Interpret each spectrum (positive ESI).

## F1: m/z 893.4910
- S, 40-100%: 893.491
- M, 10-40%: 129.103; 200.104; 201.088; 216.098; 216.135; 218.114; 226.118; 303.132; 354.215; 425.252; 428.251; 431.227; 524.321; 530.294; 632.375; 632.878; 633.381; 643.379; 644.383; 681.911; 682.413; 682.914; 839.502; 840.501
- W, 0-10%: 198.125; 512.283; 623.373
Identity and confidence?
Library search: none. Formula: undetermined. Small ions: 129.103 C6H13N2O+. Eluted at 202 s.

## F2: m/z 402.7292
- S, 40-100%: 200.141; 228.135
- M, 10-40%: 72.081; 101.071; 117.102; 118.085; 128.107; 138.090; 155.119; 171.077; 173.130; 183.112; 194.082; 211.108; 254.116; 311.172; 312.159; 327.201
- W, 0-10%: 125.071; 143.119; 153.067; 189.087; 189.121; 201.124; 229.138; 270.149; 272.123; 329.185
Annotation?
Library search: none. Formula: undetermined. Small ions: 143.119 C7H15N2O+, 125.071 C6H9N2O+, 118.085 C5H12NO2+, 117.102 C5H13N2O+, 101.071 C4H9N2O+, 72.081 C4H10N+. Eluted at 170 s.

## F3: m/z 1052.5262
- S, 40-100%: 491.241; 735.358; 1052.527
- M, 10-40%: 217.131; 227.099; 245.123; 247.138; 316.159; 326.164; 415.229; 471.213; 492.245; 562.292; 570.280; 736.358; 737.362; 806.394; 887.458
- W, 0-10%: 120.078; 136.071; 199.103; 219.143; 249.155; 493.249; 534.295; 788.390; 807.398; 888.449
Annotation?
Ion formula probably C52H87KNO14S2+. This ion alone may not settle the call. Eluted at 270 s.
Peak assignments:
  m/z 326.164 C13H28NO6S+
  m/z 1052.527 precursor

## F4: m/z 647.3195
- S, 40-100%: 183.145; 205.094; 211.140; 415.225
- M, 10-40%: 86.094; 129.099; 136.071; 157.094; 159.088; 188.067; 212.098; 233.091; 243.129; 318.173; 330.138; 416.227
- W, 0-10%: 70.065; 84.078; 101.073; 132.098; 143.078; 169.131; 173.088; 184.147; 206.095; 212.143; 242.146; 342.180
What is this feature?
Ion C31H47N6O7S+, likely [M+H]+ of C31H46N6O7S; structure open. A better scan would help confirm this. Eluted at 233 s.
Peak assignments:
  m/z 70.065 C4H8N+
  m/z 136.071 C3H10N3O3+
  m/z 211.140 C6H19N4O4+
  m/z 233.091 C12H13N2O3+
  m/z 242.146 C6H20N5O5+
  m/z 243.129 C6H19N4O6+

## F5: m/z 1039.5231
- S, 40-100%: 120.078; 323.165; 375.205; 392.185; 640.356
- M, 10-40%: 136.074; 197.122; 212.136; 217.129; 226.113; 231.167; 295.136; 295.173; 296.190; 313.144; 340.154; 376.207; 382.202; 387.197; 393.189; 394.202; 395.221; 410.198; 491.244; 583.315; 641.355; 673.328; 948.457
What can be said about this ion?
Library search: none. Formula: undetermined. Neutral losses: C3H9NO2 to 948.457. Eluted at 281 s.

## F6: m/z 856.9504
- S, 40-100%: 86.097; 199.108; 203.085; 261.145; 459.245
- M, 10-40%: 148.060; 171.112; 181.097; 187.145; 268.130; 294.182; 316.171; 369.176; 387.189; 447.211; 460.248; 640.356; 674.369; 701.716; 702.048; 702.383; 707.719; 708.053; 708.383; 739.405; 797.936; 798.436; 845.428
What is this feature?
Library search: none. Formula: undetermined. Small ions: 86.097 C5H12N+. Often a marker: 86.097 (leucine or isoleucine immonium); isomers are possible. Eluted at 209 s.

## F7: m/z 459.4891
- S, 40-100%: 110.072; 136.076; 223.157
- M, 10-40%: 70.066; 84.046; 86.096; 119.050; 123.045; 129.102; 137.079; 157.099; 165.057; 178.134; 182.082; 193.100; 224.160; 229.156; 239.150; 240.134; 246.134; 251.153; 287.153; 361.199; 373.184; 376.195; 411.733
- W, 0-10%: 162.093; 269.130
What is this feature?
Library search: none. Formula: undetermined. Small ions: 136.076 C8H10NO+, 86.096 C5H12N+. Often a marker: 136.076 (tyrosine immonium); isomers are possible. Eluted at 186 s.

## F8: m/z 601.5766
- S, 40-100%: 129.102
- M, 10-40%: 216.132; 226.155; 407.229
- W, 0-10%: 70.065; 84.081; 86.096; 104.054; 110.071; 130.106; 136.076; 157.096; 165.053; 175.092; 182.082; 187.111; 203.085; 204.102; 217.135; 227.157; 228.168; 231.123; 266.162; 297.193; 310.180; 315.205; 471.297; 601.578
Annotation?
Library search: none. Formula: undetermined. Small ions: 136.076 C8H10NO+, 86.096 C5H12N+, 84.081 C5H10N+. Eluted at 196 s.

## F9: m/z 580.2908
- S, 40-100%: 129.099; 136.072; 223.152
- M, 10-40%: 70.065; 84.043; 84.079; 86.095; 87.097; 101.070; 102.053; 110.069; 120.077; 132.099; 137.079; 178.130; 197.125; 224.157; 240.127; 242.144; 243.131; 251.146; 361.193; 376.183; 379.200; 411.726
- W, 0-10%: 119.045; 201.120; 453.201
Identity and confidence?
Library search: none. Formula: undetermined. Small ions: 101.070 C4H9N2O+, 70.065 C4H8N+. Eluted at 233 s.

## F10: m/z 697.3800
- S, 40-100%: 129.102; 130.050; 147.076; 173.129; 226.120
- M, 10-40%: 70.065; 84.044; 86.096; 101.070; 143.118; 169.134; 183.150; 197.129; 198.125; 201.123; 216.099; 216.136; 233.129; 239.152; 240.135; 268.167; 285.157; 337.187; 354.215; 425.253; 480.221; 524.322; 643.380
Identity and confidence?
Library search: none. Formula: undetermined. Small ions: 130.050 C5H8NO3+, 101.070 C4H9N2O+, 86.096 C5H12N+, 84.044 C4H6NO+, 70.065 C4H8N+. Often a marker: 86.096 (leucine or isoleucine immonium), 70.065 (proline immonium); isomers are possible. Eluted at 204 s.

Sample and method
Sample origin: Mus musculus
Instrument: impact
Method: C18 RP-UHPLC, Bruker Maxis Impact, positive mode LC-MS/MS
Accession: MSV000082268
